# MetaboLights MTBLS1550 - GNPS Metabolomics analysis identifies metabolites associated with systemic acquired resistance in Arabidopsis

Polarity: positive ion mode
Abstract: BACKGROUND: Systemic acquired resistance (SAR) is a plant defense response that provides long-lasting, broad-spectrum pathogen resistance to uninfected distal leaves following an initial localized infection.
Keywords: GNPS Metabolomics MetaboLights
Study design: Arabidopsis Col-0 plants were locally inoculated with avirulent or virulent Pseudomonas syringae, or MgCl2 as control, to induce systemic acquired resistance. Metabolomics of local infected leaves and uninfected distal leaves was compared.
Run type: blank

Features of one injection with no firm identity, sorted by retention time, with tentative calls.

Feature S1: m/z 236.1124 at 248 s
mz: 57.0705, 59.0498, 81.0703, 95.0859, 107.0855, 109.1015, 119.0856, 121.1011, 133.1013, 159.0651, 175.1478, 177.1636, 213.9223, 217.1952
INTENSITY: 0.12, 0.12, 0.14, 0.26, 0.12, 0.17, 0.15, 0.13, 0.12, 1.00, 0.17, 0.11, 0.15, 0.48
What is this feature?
[M+NH4]+ of C9H14O6; a weak lead is triacetin, CC(=O)OCC(COC(C)=O)OC(C)=O or something close to it. (p = 0.60).
Structure candidates for C9H14O6 [M+NH4]+, most likely first: triacetin, CC(=O)OCC(COC(C)=O)OC(C)=O (45%); 1,1-diacetyloxypropan-2-yl acetate, CC(=O)OC(C)C(OC(C)=O)OC(C)=O (15%); [2-acetyloxy-2-(2-oxopropoxy)ethyl] acetate, CC(=O)COC(COC(C)=O)OC(C)=O (5%); other (35%)

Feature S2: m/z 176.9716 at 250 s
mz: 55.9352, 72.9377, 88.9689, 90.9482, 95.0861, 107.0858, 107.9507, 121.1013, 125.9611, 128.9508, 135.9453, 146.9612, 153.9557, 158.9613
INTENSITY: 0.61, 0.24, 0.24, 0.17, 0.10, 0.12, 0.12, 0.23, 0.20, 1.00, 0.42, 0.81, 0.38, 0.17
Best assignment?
Reads as inorganic or metal-containing ion. (p = 0.80)

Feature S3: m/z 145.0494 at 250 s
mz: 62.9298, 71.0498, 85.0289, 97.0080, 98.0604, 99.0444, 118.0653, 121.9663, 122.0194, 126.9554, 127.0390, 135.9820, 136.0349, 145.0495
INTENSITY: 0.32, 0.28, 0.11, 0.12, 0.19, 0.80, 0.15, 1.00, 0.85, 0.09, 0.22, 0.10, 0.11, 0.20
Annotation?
Mass differences fit H2O to 127.0390, CH2O2 to 99.0444, C2H4O2 to 85.0289, C2H2O3 to 71.0498. The ion is C6H9O4+. Much of the strong signal is not assigned to this ion.

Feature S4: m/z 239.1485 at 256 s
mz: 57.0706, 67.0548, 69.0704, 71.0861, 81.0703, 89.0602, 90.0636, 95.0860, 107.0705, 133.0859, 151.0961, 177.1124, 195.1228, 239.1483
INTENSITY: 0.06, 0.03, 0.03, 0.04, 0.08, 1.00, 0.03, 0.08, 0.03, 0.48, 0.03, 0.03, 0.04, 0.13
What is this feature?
[M+H]+ of C10H22O6; best candidate, uncertain: pentaethylene glycol, OCCOCCOCCOCCOCCO. Class: Organooxygen compounds. (p = 0.67).
Structure candidates for C10H22O6 [M+H]+, most likely first: pentaethylene glycol, OCCOCCOCCOCCOCCO (67%); other (33%)

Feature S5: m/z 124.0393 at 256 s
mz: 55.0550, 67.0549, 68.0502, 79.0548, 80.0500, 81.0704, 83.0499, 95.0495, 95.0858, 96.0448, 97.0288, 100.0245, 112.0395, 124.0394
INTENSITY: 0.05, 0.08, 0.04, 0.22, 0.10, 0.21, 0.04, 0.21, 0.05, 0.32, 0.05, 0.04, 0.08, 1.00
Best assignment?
Mass differences fit HCN to 97.0288, CO to 96.0448, CO2 to 80.0500. Tentative composition C6H6NO2+. This spectrum alone may not be enough to confirm it.

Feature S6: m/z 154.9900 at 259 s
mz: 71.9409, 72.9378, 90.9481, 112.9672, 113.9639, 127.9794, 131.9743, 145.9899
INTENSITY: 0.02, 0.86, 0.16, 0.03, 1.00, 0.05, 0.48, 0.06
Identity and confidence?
Reads as inorganic or metal-containing ion. (p = 0.80)

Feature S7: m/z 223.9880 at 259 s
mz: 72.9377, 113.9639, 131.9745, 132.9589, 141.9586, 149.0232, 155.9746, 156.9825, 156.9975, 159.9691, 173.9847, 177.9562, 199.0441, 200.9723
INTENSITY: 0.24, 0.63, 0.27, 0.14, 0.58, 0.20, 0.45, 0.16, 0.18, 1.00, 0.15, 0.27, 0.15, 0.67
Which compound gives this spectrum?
Reads as inorganic or metal-containing ion. (p = 0.80)

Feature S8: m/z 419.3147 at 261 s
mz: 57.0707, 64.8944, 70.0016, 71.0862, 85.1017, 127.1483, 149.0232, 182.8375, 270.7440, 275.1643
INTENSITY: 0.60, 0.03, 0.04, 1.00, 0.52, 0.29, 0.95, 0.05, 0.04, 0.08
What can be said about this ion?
Ion C26H43O4+, likely [M+H]+ of C26H42O4; structure open. Class: Benzene and substituted derivatives. (p = 0.96).
Structure candidates for C26H42O4 [M+H]+, most likely first: Diisononyl phthalate, CC(C)CCCCCCOC(=O)c1ccccc1C(=O)OCCCCCCC(C)C (30%); Bis(3,5,5-trimethylhexyl) phthalate, CC(CCOC(=O)c1ccccc1C(=O)OCCC(C)CC(C)(C)C)CC(C)(C)C (5%); bis(2,4-dimethylheptyl) benzene-1,2-dicarboxylate, CCCC(C)CC(C)COC(=O)c1ccccc1C(=O)OCC(C)CC(C)CCC (3%); other (62%)

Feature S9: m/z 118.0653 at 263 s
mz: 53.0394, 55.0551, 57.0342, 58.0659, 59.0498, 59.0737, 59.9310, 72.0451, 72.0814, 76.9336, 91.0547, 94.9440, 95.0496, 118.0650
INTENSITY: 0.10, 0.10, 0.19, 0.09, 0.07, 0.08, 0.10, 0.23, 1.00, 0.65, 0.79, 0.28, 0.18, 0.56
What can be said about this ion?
Mass differences fit HCN to 91.0547. Tentative composition C8H8N+. A better scan would help confirm this. Much of the strong signal is not assigned to this ion.

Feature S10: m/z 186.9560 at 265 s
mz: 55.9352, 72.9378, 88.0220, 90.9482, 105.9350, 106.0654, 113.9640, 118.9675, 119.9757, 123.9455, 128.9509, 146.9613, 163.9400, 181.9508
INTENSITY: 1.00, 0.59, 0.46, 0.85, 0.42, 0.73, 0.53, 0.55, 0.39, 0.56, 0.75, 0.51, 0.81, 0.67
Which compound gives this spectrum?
Reads as inorganic or metal-containing ion. (p = 0.80)

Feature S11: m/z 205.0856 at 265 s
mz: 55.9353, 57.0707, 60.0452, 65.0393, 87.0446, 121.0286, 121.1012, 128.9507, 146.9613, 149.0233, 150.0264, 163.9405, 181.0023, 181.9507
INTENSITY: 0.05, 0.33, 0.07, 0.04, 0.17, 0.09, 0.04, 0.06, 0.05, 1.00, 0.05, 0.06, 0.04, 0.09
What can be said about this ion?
Mass differences fit C4H8 to 149.0233. [M+H-H2O]+ of C12H14O4; probably Monobutyl phthalate, CCCCOC(=O)c1ccccc1C(=O)O or a near isomer. (p = 0.79).
Structure candidates for C12H14O4 [M+H-H2O]+, most likely first: Monobutyl phthalate, CCCCOC(=O)c1ccccc1C(=O)O (31%); other (69%)

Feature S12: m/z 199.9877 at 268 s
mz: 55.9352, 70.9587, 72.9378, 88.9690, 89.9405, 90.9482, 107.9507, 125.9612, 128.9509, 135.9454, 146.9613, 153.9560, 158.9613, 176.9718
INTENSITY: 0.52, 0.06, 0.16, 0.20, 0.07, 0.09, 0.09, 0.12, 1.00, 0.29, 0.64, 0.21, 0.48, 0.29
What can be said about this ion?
Reads as inorganic or metal-containing ion. (p = 0.80)

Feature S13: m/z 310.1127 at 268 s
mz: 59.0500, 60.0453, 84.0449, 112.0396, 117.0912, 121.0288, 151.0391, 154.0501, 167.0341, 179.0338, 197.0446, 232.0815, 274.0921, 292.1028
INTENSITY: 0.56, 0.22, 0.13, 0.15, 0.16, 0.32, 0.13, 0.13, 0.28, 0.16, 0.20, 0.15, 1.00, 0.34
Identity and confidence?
Mass differences fit H2O to 292.1028, 2 H2O to 274.0921. [M+H]+ of C11H19NO9; probably N-acetylneuraminate, CC(=O)NC1C(O)CC(O)(C(=O)O)OC1C(O)C(O)CO or a near isomer. (p = 0.74).
Structure candidates for C11H19NO9 [M+H]+, most likely first: N-acetylneuraminate, CC(=O)NC1C(O)CC(O)(C(=O)O)OC1C(O)C(O)CO (33%); Aceneuramic acid, CC(=O)NC(C(O)CC(=O)C(=O)O)C(O)C(O)C(O)CO (6%); other (61%)

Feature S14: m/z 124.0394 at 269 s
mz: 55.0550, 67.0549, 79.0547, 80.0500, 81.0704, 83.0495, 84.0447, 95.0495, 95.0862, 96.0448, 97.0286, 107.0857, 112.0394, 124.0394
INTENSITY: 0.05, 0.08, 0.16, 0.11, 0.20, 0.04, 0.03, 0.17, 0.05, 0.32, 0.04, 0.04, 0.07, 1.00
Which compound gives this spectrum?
Mass differences fit HCN to 97.0286, CO to 96.0448, CO2 to 80.0500. Tentative composition C6H6NO2+. This spectrum alone may not be enough to confirm it.

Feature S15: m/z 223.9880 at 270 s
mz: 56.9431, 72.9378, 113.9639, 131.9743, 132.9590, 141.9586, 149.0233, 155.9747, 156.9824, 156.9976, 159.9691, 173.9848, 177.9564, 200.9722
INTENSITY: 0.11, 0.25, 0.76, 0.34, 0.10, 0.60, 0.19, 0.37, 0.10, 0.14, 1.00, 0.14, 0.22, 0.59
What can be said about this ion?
Reads as inorganic or metal-containing ion. (p = 0.80)

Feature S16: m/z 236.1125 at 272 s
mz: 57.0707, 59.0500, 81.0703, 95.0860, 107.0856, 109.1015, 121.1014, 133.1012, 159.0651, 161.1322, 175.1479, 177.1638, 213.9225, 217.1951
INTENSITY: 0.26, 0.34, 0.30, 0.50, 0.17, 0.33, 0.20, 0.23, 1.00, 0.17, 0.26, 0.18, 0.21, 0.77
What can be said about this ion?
[M+NH4]+ of C9H14O6; a weak lead is triacetin, CC(=O)OCC(COC(C)=O)OC(C)=O or something close to it. (p = 0.59).
Structure candidates for C9H14O6 [M+NH4]+, most likely first: triacetin, CC(=O)OCC(COC(C)=O)OC(C)=O (45%); 1,1-diacetyloxypropan-2-yl acetate, CC(=O)OC(C)C(OC(C)=O)OC(C)=O (15%); [2-acetyloxy-2-(2-oxopropoxy)ethyl] acetate, CC(=O)COC(COC(C)=O)OC(C)=O (5%); other (35%)

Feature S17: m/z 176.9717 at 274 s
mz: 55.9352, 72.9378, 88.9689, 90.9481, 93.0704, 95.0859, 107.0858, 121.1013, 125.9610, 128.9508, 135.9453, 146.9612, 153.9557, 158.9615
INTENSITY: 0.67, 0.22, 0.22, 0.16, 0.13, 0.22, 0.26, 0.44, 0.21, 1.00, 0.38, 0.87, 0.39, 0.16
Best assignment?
Reads as inorganic or metal-containing ion. (p = 0.80)

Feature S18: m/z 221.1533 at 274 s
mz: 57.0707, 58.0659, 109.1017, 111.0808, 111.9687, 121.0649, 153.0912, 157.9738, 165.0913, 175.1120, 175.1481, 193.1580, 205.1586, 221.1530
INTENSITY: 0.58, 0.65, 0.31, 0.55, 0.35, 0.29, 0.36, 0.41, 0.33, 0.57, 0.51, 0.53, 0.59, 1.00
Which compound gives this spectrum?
Mass differences fit CO to 193.1580, CH2O2 to 175.1481, C2H6O to 175.1120, C5H8 to 153.0912. The ion is C14H21O2+. (p = 1.00)

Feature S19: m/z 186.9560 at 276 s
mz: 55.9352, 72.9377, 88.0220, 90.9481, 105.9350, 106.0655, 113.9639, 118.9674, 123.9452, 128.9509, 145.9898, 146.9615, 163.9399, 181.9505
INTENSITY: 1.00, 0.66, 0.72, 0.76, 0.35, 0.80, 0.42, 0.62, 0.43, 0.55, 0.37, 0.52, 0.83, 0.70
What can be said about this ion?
Reads as inorganic or metal-containing ion. (p = 0.80)

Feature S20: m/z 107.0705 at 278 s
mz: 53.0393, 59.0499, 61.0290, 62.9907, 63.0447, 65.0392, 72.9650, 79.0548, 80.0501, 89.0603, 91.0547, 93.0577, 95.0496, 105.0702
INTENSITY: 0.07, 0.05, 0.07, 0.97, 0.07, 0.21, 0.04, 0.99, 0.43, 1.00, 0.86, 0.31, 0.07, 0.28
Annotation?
Mass differences fit H2O to 89.0603. [M+H]+ of C4H10O3, probably Diethylene glycol, OCCOCCO. Much of the strong signal is not assigned to this ion.

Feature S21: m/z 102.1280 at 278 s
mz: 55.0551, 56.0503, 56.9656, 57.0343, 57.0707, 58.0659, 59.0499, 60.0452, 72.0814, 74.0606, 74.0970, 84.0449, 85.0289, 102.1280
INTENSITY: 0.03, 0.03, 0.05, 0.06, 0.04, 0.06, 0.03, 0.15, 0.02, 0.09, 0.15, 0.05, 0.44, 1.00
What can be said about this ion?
Mass differences fit C2H4 to 74.0970. The ion is C6H16N+.

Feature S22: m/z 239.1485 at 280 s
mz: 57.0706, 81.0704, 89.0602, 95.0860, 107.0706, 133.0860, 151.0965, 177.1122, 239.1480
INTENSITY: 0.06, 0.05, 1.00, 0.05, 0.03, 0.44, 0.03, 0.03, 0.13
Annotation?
[M+H]+ of C10H22O6; best candidate, uncertain: pentaethylene glycol, OCCOCCOCCOCCOCCO. Class: Organooxygen compounds. (p = 0.68).
Structure candidates for C10H22O6 [M+H]+, most likely first: pentaethylene glycol, OCCOCCOCCOCCOCCO (68%); other (32%)

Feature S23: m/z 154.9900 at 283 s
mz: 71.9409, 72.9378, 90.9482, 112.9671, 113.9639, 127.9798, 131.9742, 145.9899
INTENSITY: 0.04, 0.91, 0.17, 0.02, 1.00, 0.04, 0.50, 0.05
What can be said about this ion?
Reads as inorganic or metal-containing ion. (p = 0.80)

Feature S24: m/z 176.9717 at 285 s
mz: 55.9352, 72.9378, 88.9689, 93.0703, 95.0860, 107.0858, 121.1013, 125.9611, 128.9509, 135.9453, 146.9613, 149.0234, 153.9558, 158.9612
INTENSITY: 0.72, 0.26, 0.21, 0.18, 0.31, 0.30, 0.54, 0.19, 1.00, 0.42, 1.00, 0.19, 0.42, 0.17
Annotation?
Reads as inorganic or metal-containing ion. (p = 0.80)

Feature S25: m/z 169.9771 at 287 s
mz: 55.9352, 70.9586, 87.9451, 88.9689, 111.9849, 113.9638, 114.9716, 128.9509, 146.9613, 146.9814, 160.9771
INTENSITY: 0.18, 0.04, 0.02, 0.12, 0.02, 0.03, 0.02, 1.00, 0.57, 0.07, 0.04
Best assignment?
Reads as inorganic or metal-containing ion. (p = 0.80)

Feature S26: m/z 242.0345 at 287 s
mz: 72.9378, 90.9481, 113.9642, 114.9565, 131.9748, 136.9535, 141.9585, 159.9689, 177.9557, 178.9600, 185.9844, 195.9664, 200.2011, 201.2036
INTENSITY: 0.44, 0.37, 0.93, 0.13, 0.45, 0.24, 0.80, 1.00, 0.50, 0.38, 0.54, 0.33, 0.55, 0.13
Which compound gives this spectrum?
Reads as inorganic or metal-containing ion. (p = 0.80)

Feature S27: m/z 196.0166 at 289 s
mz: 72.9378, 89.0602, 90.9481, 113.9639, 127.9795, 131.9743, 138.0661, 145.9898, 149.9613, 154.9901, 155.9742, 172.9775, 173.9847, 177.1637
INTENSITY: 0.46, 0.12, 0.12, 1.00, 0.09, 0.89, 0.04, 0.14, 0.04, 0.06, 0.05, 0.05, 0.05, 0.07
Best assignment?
Reads as inorganic or metal-containing ion. (p = 0.80)

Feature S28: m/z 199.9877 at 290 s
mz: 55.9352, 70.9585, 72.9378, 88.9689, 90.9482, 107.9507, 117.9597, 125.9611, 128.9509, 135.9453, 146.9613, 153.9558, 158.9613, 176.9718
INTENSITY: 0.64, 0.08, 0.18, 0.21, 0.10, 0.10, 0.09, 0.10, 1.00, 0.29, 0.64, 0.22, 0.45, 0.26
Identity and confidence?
Reads as inorganic or metal-containing ion. (p = 0.80)

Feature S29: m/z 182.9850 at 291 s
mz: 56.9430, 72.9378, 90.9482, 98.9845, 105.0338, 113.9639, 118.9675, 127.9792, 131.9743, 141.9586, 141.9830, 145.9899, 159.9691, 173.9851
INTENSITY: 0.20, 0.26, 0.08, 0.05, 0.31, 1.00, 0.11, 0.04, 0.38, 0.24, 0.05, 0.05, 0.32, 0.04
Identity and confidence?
Reads as inorganic or metal-containing ion. (p = 0.80)
